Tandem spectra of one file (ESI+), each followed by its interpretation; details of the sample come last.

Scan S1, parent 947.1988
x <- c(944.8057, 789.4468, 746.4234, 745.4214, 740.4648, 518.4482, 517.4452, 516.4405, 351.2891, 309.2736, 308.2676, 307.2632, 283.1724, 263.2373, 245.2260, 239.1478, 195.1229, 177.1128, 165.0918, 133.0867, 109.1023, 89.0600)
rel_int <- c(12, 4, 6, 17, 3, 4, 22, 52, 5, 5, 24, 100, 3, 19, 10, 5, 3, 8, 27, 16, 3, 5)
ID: Low-mass fragments fit 165.0918 C10H13O2+. It comes off at 10.8 min.

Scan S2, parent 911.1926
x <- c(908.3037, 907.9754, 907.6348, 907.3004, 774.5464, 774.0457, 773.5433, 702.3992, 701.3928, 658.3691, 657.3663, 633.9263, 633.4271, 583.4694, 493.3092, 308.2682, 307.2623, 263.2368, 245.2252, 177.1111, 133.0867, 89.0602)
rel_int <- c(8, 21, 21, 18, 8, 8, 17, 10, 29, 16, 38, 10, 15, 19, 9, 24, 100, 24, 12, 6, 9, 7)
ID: Low-mass fragments fit 89.0602 C4H9O2+. It comes off at 13.1 min.

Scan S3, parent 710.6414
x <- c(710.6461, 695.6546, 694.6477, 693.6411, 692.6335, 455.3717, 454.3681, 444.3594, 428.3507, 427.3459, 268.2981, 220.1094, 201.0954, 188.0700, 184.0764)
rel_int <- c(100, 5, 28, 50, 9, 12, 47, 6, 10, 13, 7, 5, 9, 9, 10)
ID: Losses from the precursor: H2O to 692.6335. Candidate ion formulas, none certain: C47H84NO3+ (score 0.67, explains 78%). The first would be C47H83NO3 as [M+H]+. If C47H84NO3+: assigned ions: 692.6335 C47H82NO2+, 454.3681 C30H48NO2+, 428.3507 C28H46NO2+, 188.0700 C11H10NO2+, 184.0764 C12H10NO+. It comes off at 11.9 min.

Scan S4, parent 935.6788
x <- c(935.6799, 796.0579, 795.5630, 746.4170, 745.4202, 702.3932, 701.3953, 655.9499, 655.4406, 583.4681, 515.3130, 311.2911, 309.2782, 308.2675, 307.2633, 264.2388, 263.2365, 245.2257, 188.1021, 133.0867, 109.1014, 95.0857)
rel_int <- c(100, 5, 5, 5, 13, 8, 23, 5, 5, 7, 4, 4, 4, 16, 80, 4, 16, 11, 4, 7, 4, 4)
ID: Low-mass fragments fit 109.1014 C8H13+. It comes off at 11.5 min.

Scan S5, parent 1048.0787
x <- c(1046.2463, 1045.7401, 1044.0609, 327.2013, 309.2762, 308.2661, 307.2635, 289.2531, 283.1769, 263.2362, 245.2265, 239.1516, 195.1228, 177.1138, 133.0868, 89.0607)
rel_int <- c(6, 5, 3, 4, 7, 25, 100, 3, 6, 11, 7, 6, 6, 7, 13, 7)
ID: Low-mass fragments fit 89.0607 C4H9O2+. It comes off at 10.5 min.

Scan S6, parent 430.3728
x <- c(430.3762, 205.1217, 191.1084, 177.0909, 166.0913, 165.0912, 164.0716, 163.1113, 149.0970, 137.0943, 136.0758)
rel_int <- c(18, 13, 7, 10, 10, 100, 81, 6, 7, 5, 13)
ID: Low-mass fragments fit 149.0970 C10H13O+, 136.0758 C8H10NO+. It comes off at 8.9 min.

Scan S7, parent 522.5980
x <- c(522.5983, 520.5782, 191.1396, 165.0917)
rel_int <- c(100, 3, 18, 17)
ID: The ion is C36H76N+. A better scan would help confirm this. It comes off at 13.1 min.

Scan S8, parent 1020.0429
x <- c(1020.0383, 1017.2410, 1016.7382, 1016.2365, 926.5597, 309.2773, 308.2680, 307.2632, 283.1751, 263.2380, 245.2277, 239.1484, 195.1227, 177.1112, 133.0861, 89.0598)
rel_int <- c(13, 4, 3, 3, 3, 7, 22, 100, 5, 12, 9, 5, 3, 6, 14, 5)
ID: Low-mass fragments fit 89.0598 C4H9O2+. It comes off at 10.5 min.

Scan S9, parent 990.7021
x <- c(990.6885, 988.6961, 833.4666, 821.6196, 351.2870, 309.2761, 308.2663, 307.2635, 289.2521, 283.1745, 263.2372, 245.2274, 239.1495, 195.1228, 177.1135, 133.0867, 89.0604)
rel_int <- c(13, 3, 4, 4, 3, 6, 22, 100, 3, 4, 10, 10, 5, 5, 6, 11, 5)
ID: Low-mass fragments fit 89.0604 C4H9O2+. It comes off at 10.5 min.

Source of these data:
Acquired on: maXis
Run details: method: C18 RP-UHPLC, positive mode, maXis Impact; run type: blank
Study: GFOP - Food - Plate8 normalLQ
